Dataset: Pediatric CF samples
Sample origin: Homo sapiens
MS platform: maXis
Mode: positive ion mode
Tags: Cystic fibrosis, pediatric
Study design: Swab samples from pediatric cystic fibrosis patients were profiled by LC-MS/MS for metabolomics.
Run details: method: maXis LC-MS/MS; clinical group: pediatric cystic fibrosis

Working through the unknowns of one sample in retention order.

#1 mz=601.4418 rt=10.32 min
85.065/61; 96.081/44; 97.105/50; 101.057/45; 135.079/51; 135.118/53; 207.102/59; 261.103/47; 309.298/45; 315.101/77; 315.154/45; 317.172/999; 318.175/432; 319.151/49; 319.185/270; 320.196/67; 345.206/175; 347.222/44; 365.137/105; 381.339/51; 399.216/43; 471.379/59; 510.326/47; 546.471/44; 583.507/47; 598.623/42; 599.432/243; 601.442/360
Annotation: Best ion formula, uncertain: C37H61O6+. This scan alone may not settle the call.

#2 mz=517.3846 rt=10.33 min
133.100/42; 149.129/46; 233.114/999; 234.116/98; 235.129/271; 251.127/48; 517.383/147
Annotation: C30H54NaO5+; most likely C30H54O5 as [M+Na]+. No structure assigned.
Assigned peaks: 133.100 C10H13+ | 233.114 C12H18NaO3+ | 235.129 C12H20NaO3+ | 251.127 C14H19O4+ | 517.383 C30H54NaO5+ precursor

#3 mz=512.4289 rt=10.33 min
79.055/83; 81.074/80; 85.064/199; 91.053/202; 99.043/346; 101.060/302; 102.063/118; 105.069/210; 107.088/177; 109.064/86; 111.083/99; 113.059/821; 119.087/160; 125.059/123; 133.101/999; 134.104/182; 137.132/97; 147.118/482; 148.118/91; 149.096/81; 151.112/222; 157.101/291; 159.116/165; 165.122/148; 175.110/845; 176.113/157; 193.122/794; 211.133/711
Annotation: C30H58NO5+; most likely C30H54O5 as [M+NH4]+. No structure assigned. This scan alone may not settle the call.
Assigned peaks: 79.055 C6H7+ | 85.064 C5H9O+ | 101.060 C5H9O2+ | 105.069 C8H9+ | 109.064 C7H9O+ | 113.059 C6H9O2+ | 125.059 C7H9O2+ | 133.101 C10H13+ | 137.132 C10H17+ | 149.096 C10H13O+ | 151.112 C10H15O+ | 157.101 C12H13+ | 159.116 C12H15+ | 193.122 C12H17O2+

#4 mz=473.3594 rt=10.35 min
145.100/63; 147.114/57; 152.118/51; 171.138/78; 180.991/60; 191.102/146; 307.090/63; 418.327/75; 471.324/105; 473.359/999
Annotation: Best ion formula, uncertain: C28H50NaO4+. This ion alone may not settle the call.

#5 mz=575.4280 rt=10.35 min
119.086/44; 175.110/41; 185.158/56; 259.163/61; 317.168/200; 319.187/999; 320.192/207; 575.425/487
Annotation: Best ion formula, uncertain: C35H59O6+. This scan alone may not settle the call. Some main peaks are unassigned, so the spectrum may be mixed.

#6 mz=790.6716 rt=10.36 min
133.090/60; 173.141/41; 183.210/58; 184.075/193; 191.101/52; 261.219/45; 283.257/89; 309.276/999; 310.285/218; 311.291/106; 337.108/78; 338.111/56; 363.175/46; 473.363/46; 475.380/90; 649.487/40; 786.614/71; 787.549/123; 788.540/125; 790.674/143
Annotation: Best ion formula, uncertain: C45H92NO9+. This scan alone may not settle the call.
Assigned peaks: 183.210 C13H27+ | 184.075 C12H10NO+ | 309.276 C20H37O2+ | 790.674 C45H92NO9+ precursor

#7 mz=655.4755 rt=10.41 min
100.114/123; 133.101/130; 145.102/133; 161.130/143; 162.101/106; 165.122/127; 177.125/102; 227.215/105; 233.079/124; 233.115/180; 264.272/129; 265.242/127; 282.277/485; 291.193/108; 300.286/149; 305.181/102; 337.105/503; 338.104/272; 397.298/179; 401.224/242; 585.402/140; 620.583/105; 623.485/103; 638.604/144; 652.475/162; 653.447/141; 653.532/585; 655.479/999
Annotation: By mass alone: 133.101 C10H13+. Formula: undetermined. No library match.

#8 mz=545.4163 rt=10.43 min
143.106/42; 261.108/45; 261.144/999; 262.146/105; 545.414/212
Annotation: C32H58NaO5+; most likely C32H58O5 as [M+Na]+. No structure assigned.
Assigned peaks: 143.106 C8H15O2+ | 261.108 C13H18NaO4+ | 261.144 C14H22NaO3+ | 545.414 C32H58NaO5+ precursor
Candidates for C32H58O5 [M+Na]+, with the chance of each: CCCCCCCCCCCCCCCCCC(=O)OC1CCC(C)C23OC(C)C(CC(O)C12C)C3O (in silico): 4% | CCCCCCCCCCCCCCCCCC(=O)OC1CCC(O)C2CC(=O)OC(C)CCCCC12 (in silico): 3% | CCCCCCCCCCCCCCCCCOC1OC2OC3(C)CCC4C(C)CCC(C1C)C24OO3 (in silico): 3% | other: 90%

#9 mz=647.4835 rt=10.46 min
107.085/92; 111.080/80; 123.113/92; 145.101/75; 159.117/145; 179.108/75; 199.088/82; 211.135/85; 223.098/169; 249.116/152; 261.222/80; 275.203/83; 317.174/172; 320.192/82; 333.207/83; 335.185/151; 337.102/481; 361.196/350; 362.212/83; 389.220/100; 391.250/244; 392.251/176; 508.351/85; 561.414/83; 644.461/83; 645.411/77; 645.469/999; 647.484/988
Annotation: By mass alone: 159.117 C12H15+, 145.101 C11H13+, 107.085 C8H11+. Formula: undetermined. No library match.

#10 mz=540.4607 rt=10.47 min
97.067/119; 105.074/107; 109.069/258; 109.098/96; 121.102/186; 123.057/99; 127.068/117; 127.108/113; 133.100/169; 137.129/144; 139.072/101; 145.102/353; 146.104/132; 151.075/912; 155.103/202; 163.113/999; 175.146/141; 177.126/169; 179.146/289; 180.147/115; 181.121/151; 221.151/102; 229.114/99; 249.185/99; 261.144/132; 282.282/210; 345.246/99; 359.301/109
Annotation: Best ion formula, uncertain: C32H62NO5+. This ion alone may not settle the call.

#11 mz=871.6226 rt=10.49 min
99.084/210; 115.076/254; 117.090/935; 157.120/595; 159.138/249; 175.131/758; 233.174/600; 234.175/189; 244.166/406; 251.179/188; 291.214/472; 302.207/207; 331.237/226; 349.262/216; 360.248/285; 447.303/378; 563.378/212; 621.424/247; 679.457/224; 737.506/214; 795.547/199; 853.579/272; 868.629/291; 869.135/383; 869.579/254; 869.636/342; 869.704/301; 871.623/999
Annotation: By mass alone: 159.138 C9H19O2+, 115.076 C6H11O2+. Formula: undetermined. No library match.

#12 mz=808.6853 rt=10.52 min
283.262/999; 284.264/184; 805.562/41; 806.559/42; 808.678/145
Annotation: Tentatively CCCCCCCCCCCCCCCC(=O)OCCOCCOCCOCCOCCOCCOCCOCCOCCCCCCCCCCCCC or a related isomer (C45H90O10, [M+NH4]+). This scan alone may not settle the call.
Assigned peaks: 283.262 C18H35O2+ | 808.678 C45H94NO10+ precursor
Candidates for C45H90O10 [M+NH4]+, with the chance of each: CCCCCCCCCCCCCCCC(=O)OCCOCCOCCOCCOCCOCCOCCOCCOCCCCCCCCCCCCC: 70% | other: 30%

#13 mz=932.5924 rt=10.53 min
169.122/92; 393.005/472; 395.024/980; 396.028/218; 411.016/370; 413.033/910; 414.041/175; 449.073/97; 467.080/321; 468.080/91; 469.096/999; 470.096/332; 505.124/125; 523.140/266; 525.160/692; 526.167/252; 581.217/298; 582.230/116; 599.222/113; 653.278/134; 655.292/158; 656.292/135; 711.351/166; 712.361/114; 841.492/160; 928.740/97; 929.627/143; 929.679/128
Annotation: By mass alone: 169.122 C10H17O2+. Formula: undetermined. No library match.

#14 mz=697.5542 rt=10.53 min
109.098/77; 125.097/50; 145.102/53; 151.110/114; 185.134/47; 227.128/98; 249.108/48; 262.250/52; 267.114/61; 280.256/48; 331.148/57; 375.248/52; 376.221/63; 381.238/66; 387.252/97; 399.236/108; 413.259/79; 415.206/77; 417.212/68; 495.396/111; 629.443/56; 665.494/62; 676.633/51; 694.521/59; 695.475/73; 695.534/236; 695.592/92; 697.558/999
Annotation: By mass alone: 145.102 C11H13+. Formula: undetermined. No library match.

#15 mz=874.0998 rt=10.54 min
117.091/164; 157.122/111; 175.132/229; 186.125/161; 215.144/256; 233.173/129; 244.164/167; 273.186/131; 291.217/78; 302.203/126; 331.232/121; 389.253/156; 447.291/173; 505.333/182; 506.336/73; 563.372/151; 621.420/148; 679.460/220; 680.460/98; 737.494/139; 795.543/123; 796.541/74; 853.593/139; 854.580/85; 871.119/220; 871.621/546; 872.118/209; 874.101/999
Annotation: By mass alone: 117.091 C6H13O2+. Formula: undetermined. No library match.

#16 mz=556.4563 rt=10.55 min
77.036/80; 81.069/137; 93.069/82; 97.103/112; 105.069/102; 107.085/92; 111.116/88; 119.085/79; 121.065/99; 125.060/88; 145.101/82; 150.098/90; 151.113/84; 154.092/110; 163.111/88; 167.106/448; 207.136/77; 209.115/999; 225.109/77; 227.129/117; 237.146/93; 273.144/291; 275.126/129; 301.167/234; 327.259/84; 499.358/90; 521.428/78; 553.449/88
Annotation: By mass alone: 145.101 C11H13+, 125.060 C7H9O2+, 121.065 C8H9O+, 119.085 C9H11+, 111.116 C8H15+, 107.085 C8H11+, 105.069 C8H9+, 81.069 C6H9+. Formula: undetermined. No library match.

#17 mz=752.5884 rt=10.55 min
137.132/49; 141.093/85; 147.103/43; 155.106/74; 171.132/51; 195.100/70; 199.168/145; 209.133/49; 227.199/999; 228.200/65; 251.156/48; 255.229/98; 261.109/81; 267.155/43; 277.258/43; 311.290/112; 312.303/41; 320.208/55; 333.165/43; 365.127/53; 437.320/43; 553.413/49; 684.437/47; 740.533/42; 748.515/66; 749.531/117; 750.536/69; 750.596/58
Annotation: Tentatively CCCCCCCCCCCC(=O)OCCOCCOCCOCCOCCOCCOCCOCCOC(=O)CCCCCCCCCCC or a related isomer (C40H78O11, [M+NH4]+). This scan alone may not settle the call.
Assigned peaks: 137.132 C10H17+ | 155.106 C9H15O2+ | 195.100 C11H15O3+ | 199.168 C12H23O2+ | 227.199 C14H27O2+
Candidates for C40H78O11 [M+NH4]+, with the chance of each: CCCCCCCCCCCC(=O)OCCOCCOCCOCCOCCOCCOCCOCCOC(=O)CCCCCCCCCCC: 57% | other: 43%

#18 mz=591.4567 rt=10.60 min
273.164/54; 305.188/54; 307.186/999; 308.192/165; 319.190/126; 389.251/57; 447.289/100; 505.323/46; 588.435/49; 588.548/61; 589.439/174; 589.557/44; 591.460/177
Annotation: Tentative formulas, best first: C31H63N2O8+, score 0.11. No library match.

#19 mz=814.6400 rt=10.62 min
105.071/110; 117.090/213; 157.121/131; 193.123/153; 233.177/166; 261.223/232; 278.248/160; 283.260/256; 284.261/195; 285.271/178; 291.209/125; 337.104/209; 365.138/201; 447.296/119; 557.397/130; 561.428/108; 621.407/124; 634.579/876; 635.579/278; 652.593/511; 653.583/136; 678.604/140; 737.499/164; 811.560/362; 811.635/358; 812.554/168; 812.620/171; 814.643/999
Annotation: Best ion formula, uncertain: C46H88NO10+. This scan alone may not settle the call.
